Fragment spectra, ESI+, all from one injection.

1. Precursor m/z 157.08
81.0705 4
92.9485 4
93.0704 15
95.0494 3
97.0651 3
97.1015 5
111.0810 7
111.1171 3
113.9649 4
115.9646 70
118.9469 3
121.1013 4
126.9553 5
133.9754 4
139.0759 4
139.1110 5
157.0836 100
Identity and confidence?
Small ions: 121.1013 C9H13+, 97.1015 C7H13+, 93.0704 C7H9+, 81.0705 C6H9+. RT = 6.1 min

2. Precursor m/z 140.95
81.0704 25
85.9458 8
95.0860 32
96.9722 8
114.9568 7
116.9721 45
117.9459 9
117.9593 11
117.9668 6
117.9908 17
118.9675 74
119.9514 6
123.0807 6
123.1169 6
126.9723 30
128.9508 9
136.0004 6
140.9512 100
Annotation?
Reads as inorganic or metal-containing ion. RT = 5.8 min

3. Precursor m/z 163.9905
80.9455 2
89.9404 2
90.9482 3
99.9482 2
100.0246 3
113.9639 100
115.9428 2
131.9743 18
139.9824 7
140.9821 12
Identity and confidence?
Reads as inorganic or metal-containing ion. RT = 5.7 min

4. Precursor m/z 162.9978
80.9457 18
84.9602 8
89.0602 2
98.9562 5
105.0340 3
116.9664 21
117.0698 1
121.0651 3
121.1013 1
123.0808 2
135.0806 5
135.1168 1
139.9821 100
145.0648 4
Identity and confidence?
Reads as inorganic or metal-containing ion. RT = 5.6 min

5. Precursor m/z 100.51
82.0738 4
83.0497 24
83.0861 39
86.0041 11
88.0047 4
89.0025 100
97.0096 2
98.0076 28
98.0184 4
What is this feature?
Unknown. RT = 5.6 min

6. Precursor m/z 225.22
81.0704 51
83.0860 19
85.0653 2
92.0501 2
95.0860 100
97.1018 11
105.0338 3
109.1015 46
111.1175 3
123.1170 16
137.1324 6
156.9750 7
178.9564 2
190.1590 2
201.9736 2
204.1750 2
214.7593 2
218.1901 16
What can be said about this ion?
Small ions: 137.1324 C10H17+, 123.1170 C9H15+, 109.1015 C8H13+, 97.1018 C7H13+, 95.0860 C7H11+, 83.0860 C6H11+, 81.0704 C6H9+. RT = 5.6 min

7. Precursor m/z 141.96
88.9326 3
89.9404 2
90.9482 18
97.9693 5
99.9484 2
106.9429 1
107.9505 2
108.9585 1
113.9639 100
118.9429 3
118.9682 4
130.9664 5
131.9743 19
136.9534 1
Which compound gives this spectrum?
Reads as inorganic or metal-containing ion. RT = 5.5 min

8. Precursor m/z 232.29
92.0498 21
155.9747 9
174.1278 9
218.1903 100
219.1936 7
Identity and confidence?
Not annotated. RT = 5.5 min

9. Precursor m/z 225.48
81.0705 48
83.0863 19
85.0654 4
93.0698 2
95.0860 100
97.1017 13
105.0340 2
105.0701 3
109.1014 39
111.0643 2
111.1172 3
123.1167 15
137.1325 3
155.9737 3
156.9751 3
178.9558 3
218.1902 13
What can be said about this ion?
No annotation. RT = 5.7 min

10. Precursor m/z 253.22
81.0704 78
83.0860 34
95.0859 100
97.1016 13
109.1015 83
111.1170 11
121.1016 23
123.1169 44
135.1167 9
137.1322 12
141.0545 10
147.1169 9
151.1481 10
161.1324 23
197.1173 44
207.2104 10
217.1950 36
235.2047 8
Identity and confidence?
No annotation. RT = 6.1 min

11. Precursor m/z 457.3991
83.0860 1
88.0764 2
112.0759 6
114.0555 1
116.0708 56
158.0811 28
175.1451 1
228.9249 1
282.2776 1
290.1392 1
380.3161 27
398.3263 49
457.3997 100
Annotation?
Small ions: 116.0708 C5H10NO2+. RT = 5.6 min

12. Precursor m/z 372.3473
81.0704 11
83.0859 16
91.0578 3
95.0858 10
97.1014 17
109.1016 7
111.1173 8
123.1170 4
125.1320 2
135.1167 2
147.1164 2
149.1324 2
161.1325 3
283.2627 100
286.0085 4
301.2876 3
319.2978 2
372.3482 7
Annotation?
Small ions: 111.1173 C8H15+, 109.1016 C8H13+, 97.1014 C7H13+, 95.0858 C7H11+, 83.0859 C6H11+, 81.0704 C6H9+. RT = 6.1 min

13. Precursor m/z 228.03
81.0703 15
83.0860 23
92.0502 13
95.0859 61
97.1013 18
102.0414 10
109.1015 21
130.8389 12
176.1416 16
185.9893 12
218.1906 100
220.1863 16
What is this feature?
No annotation. RT = 5.7 min

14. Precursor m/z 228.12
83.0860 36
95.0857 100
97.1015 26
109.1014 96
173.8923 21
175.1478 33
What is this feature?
Small ions: 97.1015 C7H13+, 83.0860 C6H11+. RT = 6.0 min

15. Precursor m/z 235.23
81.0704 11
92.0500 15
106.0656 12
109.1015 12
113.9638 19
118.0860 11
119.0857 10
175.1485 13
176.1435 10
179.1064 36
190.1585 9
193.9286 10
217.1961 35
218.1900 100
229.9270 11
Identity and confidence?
No annotation. RT = 5.5 min

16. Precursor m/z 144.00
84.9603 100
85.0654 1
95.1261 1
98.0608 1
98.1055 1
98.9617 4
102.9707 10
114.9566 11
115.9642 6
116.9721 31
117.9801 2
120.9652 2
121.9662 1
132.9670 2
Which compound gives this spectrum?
Reads as inorganic or metal-containing ion. RT = 5.9 min

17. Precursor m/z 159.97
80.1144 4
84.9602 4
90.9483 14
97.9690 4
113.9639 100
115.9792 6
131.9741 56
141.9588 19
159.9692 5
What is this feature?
Reads as inorganic or metal-containing ion. RT = 6.0 min

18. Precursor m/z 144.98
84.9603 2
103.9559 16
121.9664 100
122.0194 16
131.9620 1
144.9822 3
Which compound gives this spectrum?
Reads as inorganic or metal-containing ion. This scan alone may not settle the call. RT = 5.5 min

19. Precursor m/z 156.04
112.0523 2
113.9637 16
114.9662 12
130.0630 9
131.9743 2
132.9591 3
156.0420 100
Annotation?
Reads as inorganic or metal-containing ion. RT = 5.6 min

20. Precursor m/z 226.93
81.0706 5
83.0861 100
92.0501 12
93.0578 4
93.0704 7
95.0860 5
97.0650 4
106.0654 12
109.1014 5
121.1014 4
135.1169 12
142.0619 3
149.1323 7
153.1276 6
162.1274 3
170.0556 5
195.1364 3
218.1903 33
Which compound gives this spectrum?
Unknown. RT = 5.6 min

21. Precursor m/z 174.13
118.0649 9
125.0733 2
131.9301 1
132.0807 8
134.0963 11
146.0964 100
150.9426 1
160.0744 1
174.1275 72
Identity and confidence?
No confident match or formula. RT = 6.0 min

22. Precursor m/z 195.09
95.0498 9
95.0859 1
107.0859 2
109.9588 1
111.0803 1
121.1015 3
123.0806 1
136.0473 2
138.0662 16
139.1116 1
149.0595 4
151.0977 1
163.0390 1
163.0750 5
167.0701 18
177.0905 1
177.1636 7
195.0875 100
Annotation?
Small ions: 121.1015 C9H13+. RT = 6.0 min

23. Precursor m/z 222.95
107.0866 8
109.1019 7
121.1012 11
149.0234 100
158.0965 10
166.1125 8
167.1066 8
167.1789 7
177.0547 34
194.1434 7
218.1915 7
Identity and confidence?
Unknown. RT = 6.0 min

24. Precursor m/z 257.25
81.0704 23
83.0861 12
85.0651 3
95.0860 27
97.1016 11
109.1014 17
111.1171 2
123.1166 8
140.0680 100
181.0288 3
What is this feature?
Small ions: 83.0861 C6H11+. RT = 6.1 min

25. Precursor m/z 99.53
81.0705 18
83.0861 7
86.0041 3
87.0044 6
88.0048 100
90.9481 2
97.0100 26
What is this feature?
Not annotated. RT = 5.5 min

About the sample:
MS platform: Q Exactive
Preparation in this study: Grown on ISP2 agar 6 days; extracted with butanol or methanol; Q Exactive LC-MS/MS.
This injection: medium: ISP2 agar; run type: medium control; time: 6 days; strain: J1074
Data set: Streptomyces albus J1074
